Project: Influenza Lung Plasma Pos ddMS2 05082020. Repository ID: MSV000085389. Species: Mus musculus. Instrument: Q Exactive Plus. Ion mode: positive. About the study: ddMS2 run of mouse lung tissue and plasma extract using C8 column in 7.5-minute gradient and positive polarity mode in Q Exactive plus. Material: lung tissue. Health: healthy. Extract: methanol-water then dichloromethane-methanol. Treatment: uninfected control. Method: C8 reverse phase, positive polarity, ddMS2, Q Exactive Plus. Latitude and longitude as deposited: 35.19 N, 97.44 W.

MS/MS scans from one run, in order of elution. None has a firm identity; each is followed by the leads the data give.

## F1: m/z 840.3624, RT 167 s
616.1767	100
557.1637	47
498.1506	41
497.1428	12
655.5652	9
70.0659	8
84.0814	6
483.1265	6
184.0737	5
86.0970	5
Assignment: Small ions: 84.0814 C5H10N+, 70.0659 C4H8N+. No formula scored well. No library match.

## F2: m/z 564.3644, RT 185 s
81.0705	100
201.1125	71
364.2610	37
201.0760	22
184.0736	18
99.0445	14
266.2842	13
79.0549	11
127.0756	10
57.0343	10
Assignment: Assigned ions: 364.2610 C18H39NO4P+, 201.1125 C10H17O4+, 201.0760 C9H13O5+, 184.0736 C5H15NO4P+, 99.0445 C5H7O2+, 81.0705 C6H9+. Likely the lipid PE 23:1 (C28H54NO8P, [M+H]+). Estimated probability 0.89.

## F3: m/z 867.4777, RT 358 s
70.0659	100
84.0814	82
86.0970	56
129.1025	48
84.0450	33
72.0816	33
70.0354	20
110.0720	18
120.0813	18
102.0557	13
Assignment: Small ions: 86.0970 C5H12N+, 84.0814 C5H10N+, 70.0659 C4H8N+. No formula scored well. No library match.

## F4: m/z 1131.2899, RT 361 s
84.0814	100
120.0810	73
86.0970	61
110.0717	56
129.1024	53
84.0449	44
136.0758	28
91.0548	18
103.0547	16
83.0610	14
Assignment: Small ions: 120.0810 C8H10N+, 86.0970 C5H12N+, 84.0814 C5H10N+. No formula scored well. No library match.

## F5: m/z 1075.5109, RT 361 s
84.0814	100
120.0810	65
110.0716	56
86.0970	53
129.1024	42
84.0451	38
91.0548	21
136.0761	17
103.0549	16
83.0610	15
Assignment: Fragments: 120.0810 C8H10N+, 110.0716 C5H8N3+, 86.0970 C5H12N+, 84.0814 C5H10N+. Ion formula probably C57H71N8O13+. Estimated probability 0.54.

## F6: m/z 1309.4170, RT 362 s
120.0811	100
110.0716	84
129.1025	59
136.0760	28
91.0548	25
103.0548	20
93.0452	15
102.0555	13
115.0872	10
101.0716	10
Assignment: Small ions: 120.0811 C8H10N+, 110.0716 C5H8N3+, 91.0548 C7H7+. No formula scored well. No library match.
